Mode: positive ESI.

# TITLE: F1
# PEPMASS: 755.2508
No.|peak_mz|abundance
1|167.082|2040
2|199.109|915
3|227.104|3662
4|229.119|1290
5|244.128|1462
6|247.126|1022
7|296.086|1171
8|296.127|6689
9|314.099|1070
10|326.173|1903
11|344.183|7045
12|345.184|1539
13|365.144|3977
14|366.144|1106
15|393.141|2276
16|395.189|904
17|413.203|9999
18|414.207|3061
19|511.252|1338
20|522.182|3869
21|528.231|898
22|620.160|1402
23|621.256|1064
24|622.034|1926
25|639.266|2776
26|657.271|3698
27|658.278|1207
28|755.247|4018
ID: Mass differences fit H3PO4 to 657.271. No confident formula. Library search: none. Observed at 1.6 min.

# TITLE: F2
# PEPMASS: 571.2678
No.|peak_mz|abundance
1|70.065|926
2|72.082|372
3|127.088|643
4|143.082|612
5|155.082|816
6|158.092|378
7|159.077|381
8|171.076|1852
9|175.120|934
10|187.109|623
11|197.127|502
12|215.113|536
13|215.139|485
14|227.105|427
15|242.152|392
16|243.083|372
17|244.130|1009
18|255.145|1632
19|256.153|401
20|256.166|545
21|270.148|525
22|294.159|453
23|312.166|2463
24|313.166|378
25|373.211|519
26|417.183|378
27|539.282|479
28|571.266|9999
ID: Low-mass fragments fit 70.065 C4H8N+. Often a marker: 70.065 (proline immonium); isomers are possible. No confident formula. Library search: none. Observed at 1.5 min.

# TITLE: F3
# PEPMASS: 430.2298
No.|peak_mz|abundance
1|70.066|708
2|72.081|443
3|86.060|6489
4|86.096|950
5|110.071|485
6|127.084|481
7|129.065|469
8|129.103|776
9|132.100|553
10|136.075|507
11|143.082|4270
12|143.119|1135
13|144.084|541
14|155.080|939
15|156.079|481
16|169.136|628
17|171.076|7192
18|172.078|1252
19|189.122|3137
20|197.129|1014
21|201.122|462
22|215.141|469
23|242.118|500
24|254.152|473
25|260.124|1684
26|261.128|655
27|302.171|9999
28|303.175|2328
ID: Ion C18H32N5O7+, likely [M+H]+ of C18H31N5O7; structure open. Class: Carboxylic acids and derivatives. A better scan would help confirm this. Confidence 0.86. Observed at 1.6 min.
Annotated peaks: 70.066 C4H8N+; 72.081 C4H10N+; 86.060 C4H8NO+; 86.096 C5H12N+; 110.071 C5H8N3+; 136.075 C8H10NO+; 143.082 C6H11N2O2+; 143.119 C7H15N2O+; 171.076 C7H11N2O3+; 189.122 C8H17N2O3+; 197.129 C10H17N2O2+; 242.118 C15H16NO2+ loss of C3H16N4O5; 260.124 C10H18N3O5+ loss of C8H14N2O2; 302.171 C13H24N3O5+ loss of C5H8N2O2

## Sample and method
Organism: Akkermansia muciniphila
MS platform: impact HD
Study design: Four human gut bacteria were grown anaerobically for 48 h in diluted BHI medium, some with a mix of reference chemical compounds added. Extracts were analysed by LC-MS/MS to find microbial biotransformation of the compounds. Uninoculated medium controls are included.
Sample metadata: setting: anaerobic; treatment: no compound mix (control); material: bacterial culture; extract: methanol-water (1:1); medium: diluted BHI; strain: ATCC BAA-835; time: 48 h
Project: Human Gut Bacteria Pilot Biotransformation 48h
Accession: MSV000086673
